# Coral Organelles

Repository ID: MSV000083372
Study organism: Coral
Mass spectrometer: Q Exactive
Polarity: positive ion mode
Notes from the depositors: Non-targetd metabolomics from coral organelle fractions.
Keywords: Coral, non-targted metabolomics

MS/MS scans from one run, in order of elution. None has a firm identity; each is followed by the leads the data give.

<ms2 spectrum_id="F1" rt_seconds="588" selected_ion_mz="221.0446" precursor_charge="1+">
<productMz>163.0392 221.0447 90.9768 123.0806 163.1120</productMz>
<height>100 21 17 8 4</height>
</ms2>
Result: Best ion formula, uncertain: C11H9O5+.
Peak assignments: 163.0392 C9H7O3+ (C2H2O2 lost); 221.0447 precursor

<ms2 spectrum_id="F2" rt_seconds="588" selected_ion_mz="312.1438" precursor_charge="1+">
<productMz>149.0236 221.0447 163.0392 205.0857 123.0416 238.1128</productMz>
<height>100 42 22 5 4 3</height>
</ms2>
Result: C15H22NO6+; most likely C15H18O6 as [M+NH4]+. No structure assigned. Class: Benzene and substituted derivatives.
Peak assignments: 149.0236 C8H5O3+; 163.0392 C9H7O3+; 205.0857 C12H13O3+

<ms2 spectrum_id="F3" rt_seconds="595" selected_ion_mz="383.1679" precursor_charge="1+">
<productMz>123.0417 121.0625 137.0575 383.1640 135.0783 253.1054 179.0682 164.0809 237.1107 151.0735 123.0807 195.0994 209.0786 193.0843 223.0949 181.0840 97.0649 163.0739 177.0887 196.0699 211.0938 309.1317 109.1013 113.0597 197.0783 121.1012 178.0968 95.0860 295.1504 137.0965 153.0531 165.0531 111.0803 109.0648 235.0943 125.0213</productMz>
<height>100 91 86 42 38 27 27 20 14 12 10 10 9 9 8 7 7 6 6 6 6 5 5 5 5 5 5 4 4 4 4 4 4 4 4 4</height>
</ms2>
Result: C17H28NaO8+; most likely C17H28O8 as [M+Na]+. No structure assigned.
Peak assignments: 95.0860 C7H11+; 97.0649 C6H9O+; 109.0648 C7H9O+; 109.1013 C8H13+; 111.0803 C7H11O+; 113.0597 C6H9O2+; 121.0625 C6H10NaO+; 121.1012 C9H13+; 135.0783 C7H12NaO+; 137.0575 C6H10NaO2+; 137.0965 C9H13O+; 151.0735 C7H12NaO2+; 153.0531 C6H10NaO3+; 163.0739 C8H12NaO2+; 165.0531 C7H10NaO3+; 177.0887 C9H14NaO2+; 179.0682 C8H12NaO3+; 181.0840 C8H14NaO3+; 193.0843 C9H14NaO3+; 195.0994 C9H16NaO3+; 197.0783 C8H14NaO4+; 209.0786 C9H14NaO4+; 211.0938 C9H16NaO4+; 223.0949 C10H16NaO4+; 237.1107 C11H18NaO4+; 253.1054 C11H18NaO5+; 309.1317 C14H22NaO6+ (C3H6O2 lost); 383.1640 precursor

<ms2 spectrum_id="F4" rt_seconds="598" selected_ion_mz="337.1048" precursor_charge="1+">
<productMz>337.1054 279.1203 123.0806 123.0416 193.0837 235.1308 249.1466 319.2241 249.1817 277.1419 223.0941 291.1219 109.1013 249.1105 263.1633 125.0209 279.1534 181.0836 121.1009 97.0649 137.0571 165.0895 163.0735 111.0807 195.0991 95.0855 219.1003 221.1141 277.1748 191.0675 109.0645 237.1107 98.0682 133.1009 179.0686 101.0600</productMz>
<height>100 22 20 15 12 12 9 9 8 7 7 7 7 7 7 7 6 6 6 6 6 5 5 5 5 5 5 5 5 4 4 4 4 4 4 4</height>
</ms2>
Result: Best ion formula, uncertain: C18H18NaO5+. The call may need more than this one scan.

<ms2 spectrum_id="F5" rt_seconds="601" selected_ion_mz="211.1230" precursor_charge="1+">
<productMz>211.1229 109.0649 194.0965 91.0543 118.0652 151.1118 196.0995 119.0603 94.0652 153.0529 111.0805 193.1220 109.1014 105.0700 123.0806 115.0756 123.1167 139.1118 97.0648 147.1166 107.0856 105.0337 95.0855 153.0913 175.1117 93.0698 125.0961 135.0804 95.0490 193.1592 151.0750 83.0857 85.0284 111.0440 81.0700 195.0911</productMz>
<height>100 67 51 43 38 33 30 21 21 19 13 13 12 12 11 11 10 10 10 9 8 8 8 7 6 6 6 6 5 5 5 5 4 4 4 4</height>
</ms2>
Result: C14H15N2+; most likely C14H14N2 as [M+H]+. No structure assigned.

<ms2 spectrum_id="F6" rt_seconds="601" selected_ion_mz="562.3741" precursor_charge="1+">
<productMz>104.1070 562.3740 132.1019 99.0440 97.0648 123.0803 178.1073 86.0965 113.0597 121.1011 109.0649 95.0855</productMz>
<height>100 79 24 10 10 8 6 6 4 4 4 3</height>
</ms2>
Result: Likely LDGCC 22:6, CCC=CCC=CCC=CCC=CCC=CCC=CCCC(=O)OCC(O)COC(OCC[N+](C)(C)C)C(=O)[O-] or a close isomer (C32H51NO7, [M+H]+).
Chance of each structure for C32H51NO7 [M+H]+: LDGCC 22:6, CCC=CCC=CCC=CCC=CCC=CCC=CCCC(=O)OCC(O)COC(OCC[N+](C)(C)C)C(=O)[O-] 0.48; something else 0.52
Peak assignments: 86.0965 C5H12N+; 97.0648 C6H9O+; 99.0440 C5H7O2+; 104.1070 C5H14NO+; 113.0597 C6H9O2+; 121.1011 C9H13+; 132.1019 C6H14NO2+; 178.1073 C7H16NO4+; 562.3740 precursor

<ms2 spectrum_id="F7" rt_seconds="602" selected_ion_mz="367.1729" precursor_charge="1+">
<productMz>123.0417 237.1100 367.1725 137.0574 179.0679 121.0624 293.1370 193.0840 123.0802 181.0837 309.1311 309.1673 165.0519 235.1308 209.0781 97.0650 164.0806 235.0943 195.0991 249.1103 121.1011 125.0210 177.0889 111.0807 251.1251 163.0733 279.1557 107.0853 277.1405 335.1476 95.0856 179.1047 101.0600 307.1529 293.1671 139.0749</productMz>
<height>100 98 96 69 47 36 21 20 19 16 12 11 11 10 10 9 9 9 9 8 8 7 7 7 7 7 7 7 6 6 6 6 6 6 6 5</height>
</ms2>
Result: C17H28NaO7+; most likely C17H28O7 as [M+Na]+. No structure assigned.
Peak assignments: 95.0856 C7H11+; 97.0650 C6H9O+; 101.0600 C5H9O2+; 107.0853 C8H11+; 111.0807 C7H11O+; 121.0624 C6H10NaO+; 121.1011 C9H13+; 125.0210 C4H6NaO3+; 137.0574 C6H10NaO2+; 139.0749 C8H11O2+; 163.0733 C8H12NaO2+; 165.0519 C7H10NaO3+; 177.0889 C9H14NaO2+; 179.0679 C8H12NaO3+; 179.1047 C9H16NaO2+; 181.0837 C8H14NaO3+; 193.0840 C9H14NaO3+; 195.0991 C9H16NaO3+; 209.0781 C9H14NaO4+; 235.0943 C11H16NaO4+; 235.1308 C12H20NaO3+; 237.1100 C11H18NaO4+; 249.1103 C12H18NaO4+; 251.1251 C12H20NaO4+; 277.1405 C14H22NaO4+ (C3H6O3 lost); 293.1370 C14H22NaO5+ (C3H6O2 lost); 307.1529 C15H24NaO5+ (C2H4O2 lost); 309.1311 C14H22NaO6+ (C3H6O lost); 309.1673 C15H26NaO5+ (C2H2O2 lost); 335.1476 C16H24NaO6+ (CH4O lost); 367.1725 precursor

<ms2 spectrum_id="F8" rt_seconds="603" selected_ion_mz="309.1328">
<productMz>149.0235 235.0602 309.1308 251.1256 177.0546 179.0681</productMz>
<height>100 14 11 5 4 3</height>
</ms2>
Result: Best ion formula, uncertain: C16H21O6+. Another ion of the same compound would help confirm this.
Peak assignments: 149.0235 C8H5O3+; 235.0602 C12H11O5+ (C4H10O lost); 309.1308 precursor

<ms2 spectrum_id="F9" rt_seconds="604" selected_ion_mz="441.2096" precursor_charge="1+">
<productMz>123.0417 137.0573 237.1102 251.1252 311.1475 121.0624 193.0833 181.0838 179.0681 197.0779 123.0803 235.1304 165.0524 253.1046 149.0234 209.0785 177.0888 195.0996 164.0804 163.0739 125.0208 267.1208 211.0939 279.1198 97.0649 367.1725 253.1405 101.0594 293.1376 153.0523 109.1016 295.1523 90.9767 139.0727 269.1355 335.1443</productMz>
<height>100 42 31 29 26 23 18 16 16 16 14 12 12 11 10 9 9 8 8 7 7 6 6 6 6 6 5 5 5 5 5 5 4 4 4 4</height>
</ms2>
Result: C20H34NaO9+; most likely C20H34O9 as [M+Na]+. No structure assigned.
Peak assignments: 97.0649 C6H9O+; 101.0594 C5H9O2+; 109.1016 C8H13+; 121.0624 C6H10NaO+; 125.0208 C4H6NaO3+; 137.0573 C6H10NaO2+; 139.0727 C6H12NaO2+; 149.0234 C8H5O3+; 153.0523 C6H10NaO3+; 163.0739 C8H12NaO2+; 165.0524 C7H10NaO3+; 177.0888 C9H14NaO2+; 179.0681 C8H12NaO3+; 181.0838 C8H14NaO3+; 193.0833 C9H14NaO3+; 195.0996 C9H16NaO3+; 197.0779 C8H14NaO4+; 209.0785 C9H14NaO4+; 211.0939 C9H16NaO4+; 235.1304 C12H20NaO3+; 237.1102 C11H18NaO4+; 251.1252 C12H20NaO4+; 253.1046 C11H18NaO5+; 253.1405 C12H22NaO4+; 267.1208 C12H20NaO5+; 269.1355 C12H22NaO5+; 279.1198 C13H20NaO5+; 295.1523 C14H24NaO5+; 311.1475 C14H24NaO6+; 367.1725 C17H28NaO7+ (C3H6O2 lost)

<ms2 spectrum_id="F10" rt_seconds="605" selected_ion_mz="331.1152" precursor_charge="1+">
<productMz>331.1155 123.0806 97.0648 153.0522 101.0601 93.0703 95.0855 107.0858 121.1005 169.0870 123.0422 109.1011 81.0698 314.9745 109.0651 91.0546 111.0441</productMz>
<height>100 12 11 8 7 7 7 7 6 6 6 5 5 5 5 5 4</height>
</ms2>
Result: C16H20NaO6+; most likely C16H20O6 as [M+Na]+. No structure assigned.
Peak assignments: 81.0698 C6H9+; 91.0546 C7H7+; 93.0703 C7H9+; 95.0855 C7H11+; 97.0648 C6H9O+; 101.0601 C5H9O2+; 107.0858 C8H11+; 109.0651 C7H9O+; 109.1011 C8H13+; 111.0441 C6H7O2+; 121.1005 C9H13+; 153.0522 C6H10NaO3+; 169.0870 C9H13O3+; 331.1155 precursor

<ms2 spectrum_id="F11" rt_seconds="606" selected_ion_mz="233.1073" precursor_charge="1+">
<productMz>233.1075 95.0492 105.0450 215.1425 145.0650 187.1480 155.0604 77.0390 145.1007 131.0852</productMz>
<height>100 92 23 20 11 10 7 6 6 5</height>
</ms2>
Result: C16H13N2+; most likely C16H12N2 as [M+H]+. No structure assigned.

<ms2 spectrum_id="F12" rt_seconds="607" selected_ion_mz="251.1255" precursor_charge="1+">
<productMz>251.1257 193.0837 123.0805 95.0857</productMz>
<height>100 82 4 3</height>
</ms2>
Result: C12H20NaO4+; most likely C12H20O4 as [M+Na]+. No structure assigned.
Peak assignments: 193.0837 C9H14NaO3+ (C3H6O lost); 251.1257 precursor

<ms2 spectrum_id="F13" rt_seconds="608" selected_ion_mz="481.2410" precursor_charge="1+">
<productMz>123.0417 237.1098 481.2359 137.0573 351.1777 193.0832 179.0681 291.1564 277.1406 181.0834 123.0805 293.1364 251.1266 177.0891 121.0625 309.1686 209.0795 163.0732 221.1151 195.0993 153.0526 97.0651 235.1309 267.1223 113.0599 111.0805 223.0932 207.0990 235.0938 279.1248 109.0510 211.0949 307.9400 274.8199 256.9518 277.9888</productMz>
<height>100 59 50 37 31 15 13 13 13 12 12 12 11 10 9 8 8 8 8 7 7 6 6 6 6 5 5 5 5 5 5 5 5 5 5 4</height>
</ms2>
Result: C23H38NaO9+; most likely C23H38O9 as [M+Na]+. No structure assigned.
Peak assignments: 97.0651 C6H9O+; 111.0805 C7H11O+; 113.0599 C6H9O2+; 121.0625 C6H10NaO+; 137.0573 C6H10NaO2+; 153.0526 C6H10NaO3+; 163.0732 C8H12NaO2+; 177.0891 C9H14NaO2+; 179.0681 C8H12NaO3+; 181.0834 C8H14NaO3+; 193.0832 C9H14NaO3+; 195.0993 C9H16NaO3+; 207.0990 C10H16NaO3+; 209.0795 C9H14NaO4+; 211.0949 C9H16NaO4+; 221.1151 C11H18NaO3+; 235.0938 C11H16NaO4+; 235.1309 C12H20NaO3+; 237.1098 C11H18NaO4+; 251.1266 C12H20NaO4+; 267.1223 C14H19O5+; 277.1406 C14H22NaO4+; 291.1564 C15H24NaO4+; 293.1364 C14H22NaO5+; 309.1686 C15H26NaO5+; 351.1777 C17H28NaO6+; 481.2359 precursor

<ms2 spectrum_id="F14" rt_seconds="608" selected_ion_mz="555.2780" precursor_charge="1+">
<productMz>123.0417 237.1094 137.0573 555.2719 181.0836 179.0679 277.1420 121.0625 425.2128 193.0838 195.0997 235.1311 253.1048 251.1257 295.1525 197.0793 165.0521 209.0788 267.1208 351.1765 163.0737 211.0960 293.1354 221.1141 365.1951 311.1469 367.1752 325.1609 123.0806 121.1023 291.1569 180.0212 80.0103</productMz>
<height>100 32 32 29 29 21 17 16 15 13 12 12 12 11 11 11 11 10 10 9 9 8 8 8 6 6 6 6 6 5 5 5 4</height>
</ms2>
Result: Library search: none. Tentative formulas, best first: C26H44NaO11+ (score 0.27, explains 92%).

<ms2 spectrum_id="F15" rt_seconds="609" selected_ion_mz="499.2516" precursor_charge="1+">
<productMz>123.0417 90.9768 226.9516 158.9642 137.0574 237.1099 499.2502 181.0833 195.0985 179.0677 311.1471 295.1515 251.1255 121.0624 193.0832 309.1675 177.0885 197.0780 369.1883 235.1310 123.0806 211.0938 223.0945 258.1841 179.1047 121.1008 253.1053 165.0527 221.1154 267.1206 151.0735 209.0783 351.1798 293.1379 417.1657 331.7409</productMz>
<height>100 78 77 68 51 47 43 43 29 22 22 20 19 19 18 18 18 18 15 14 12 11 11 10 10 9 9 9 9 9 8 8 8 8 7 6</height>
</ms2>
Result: Best ion formula, uncertain: C23H40NaO10+.
Peak assignments: 121.0624 C6H10NaO+; 121.1008 C9H13+; 137.0574 C6H10NaO2+; 151.0735 C7H12NaO2+; 165.0527 C7H10NaO3+; 177.0885 C9H14NaO2+; 179.0677 C8H12NaO3+; 179.1047 C9H16NaO2+; 181.0833 C8H14NaO3+; 193.0832 C9H14NaO3+; 195.0985 C9H16NaO3+; 197.0780 C8H14NaO4+; 209.0783 C9H14NaO4+; 211.0938 C9H16NaO4+; 221.1154 C11H18NaO3+; 223.0945 C10H16NaO4+; 235.1310 C12H20NaO3+; 237.1099 C11H18NaO4+; 251.1255 C12H20NaO4+; 253.1053 C11H18NaO5+; 267.1206 C12H20NaO5+; 295.1515 C14H24NaO5+; 309.1675 C15H26NaO5+; 311.1471 C14H24NaO6+; 369.1883 C17H30NaO7+; 499.2502 precursor

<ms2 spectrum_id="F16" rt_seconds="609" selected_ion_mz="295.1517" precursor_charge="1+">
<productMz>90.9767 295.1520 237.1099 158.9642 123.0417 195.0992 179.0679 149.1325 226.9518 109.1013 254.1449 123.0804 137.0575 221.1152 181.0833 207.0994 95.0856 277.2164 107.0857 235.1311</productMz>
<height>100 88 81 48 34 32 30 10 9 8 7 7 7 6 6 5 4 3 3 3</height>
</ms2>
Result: Best ion formula, uncertain: C14H24NaO5+.
Peak assignments: 109.1013 C8H13+; 137.0575 C6H10NaO2+; 149.1325 C11H17+; 179.0679 C8H12NaO3+; 181.0833 C8H14NaO3+; 195.0992 C9H16NaO3+; 207.0994 C10H16NaO3+ (C4H8O2 lost); 221.1152 C11H18NaO3+ (C3H6O2 lost); 237.1099 C11H18NaO4+ (C3H6O lost); 295.1520 precursor
